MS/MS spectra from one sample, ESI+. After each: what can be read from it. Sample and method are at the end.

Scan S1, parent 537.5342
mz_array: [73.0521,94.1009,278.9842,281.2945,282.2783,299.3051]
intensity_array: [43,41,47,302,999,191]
ann: [null,null,null,"C18H37N2+","C18H36NO+","C18H39N2O+"]
-> Likely N-[2-(hexadecanoylamino)ethyl]hexadecanamide, CCCCCCCCCCCCCCCC(=O)NCCNC(=O)CCCCCCCCCCCCCCC or a close isomer (C34H68N2O2, [M+H]+). Class: Fatty Acyls. tR 9.0 min.
Ranked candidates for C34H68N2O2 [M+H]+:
  72% N-[2-(hexadecanoylamino)ethyl]hexadecanamide, CCCCCCCCCCCCCCCC(=O)NCCNC(=O)CCCCCCCCCCCCCCC
  4% 2-hexyl-N-[2-(2-hexyldecanoylamino)ethyl]decanamide, CCCCCCCCC(CCCCCC)C(=O)NCCNC(=O)C(CCCCCC)CCCCCCCC
  24% other

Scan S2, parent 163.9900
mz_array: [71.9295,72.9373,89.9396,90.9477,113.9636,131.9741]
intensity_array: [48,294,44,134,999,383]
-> Reads as inorganic or metal-containing ion. tR 9.3 min.

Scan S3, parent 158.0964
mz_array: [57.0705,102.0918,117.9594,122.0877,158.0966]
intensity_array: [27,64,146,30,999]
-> Reads as inorganic or metal-containing ion. This scan alone may not settle the call. tR 9.4 min.

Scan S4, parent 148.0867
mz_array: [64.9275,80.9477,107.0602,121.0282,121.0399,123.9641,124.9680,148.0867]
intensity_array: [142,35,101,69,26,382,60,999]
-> Likely formula C8H9N3 ([M+H]+, ion C8H10N3+). tR 9.0 min.

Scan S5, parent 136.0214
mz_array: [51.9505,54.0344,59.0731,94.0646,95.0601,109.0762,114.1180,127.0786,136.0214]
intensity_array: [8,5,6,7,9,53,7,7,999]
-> Ion formula probably C7H6NS+. This scan alone may not settle the call. tR 9.1 min.

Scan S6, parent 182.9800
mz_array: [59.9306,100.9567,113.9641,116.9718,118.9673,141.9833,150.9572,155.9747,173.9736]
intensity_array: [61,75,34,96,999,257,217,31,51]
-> Reads as inorganic or metal-containing ion. tR 9.0 min.

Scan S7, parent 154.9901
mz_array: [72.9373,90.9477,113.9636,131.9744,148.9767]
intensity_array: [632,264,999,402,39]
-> Reads as inorganic or metal-containing ion. tR 9.4 min.

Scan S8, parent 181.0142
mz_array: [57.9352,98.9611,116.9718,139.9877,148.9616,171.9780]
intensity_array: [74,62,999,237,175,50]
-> Reads as inorganic or metal-containing ion. tR 9.4 min.

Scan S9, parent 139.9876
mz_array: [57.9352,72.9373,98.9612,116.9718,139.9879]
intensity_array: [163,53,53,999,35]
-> Reads as inorganic or metal-containing ion. This scan alone may not settle the call. tR 9.1 min.

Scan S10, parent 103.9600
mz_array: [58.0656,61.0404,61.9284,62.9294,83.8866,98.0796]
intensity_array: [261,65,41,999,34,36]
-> Reads as inorganic or metal-containing ion. tR 9.0 min.

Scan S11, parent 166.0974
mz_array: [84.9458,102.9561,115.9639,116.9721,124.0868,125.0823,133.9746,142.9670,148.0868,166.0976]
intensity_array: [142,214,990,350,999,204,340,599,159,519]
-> Likely formula C8H11N3O ([M+H]+, ion C8H12N3O+). Some main peaks are unassigned, so the spectrum may be mixed. tR 9.2 min.

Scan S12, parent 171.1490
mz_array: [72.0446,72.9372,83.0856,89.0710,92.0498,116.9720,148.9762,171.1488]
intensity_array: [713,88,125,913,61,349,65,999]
ann: ["C3H6NO+ loss of C6H13N",null,"C6H11+ loss of C3H8N2O","C3H9N2O+ loss of C6H10","C6H6N+ loss of C3H13NO",null,null,"C9H19N2O+ precursor"]
-> [M+H]+ of C9H18N2O; best candidate, uncertain: 3-Cyclohexyl-1,1-dimethylurea, CN(C)C(=O)NC1CCCCC1. tR 9.5 min.
Ranked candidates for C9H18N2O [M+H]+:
  59% 3-Cyclohexyl-1,1-dimethylurea, CN(C)C(=O)NC1CCCCC1
  41% other

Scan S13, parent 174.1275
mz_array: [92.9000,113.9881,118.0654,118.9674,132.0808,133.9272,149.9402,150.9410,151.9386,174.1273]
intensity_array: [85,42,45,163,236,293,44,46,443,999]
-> Ion formula C12H16N+; adduct and structure open. This scan alone may not settle the call. tR 9.0 min.

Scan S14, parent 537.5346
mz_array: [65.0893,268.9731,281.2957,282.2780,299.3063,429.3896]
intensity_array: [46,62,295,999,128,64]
ann: [null,null,"C18H37N2+","C18H36NO+","C18H39N2O+",null]
-> Likely N-[2-(hexadecanoylamino)ethyl]hexadecanamide, CCCCCCCCCCCCCCCC(=O)NCCNC(=O)CCCCCCCCCCCCCCC or a close isomer (C34H68N2O2, [M+H]+). Class: Fatty Acyls. tR 9.5 min.
Ranked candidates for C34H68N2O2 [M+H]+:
  72% N-[2-(hexadecanoylamino)ethyl]hexadecanamide, CCCCCCCCCCCCCCCC(=O)NCCNC(=O)CCCCCCCCCCCCCCC
  4% 2-hexyl-N-[2-(2-hexyldecanoylamino)ethyl]decanamide, CCCCCCCCC(CCCCCC)C(=O)NCCNC(=O)C(CCCCCC)CCCCCCCC
  24% other

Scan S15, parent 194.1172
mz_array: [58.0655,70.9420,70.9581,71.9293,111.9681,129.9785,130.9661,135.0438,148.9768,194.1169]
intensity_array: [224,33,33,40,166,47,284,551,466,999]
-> [M]+ of C11H16NO2; best candidate, uncertain: (4-carboxyphenyl)methyl-trimethylazanium, C[N+](C)(C)Cc1ccc(C(=O)O)cc1. tR 9.0 min.

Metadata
Organism: Mus musculus
Instrument: Q Exactive
Strain: C57BL/6N
Method: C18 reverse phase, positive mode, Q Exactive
Time: post stress
Extract: methanol-water (1:1)
Treatment: BBS (control)
Sleep: sleep deprivation
Latitude and longitude as deposited: 42.06 N, 87.67 W
Material: stool
Data set: ONR Primary - Stool
Keywords: sleep, GNPS, ONR, Stool, Metabolomics
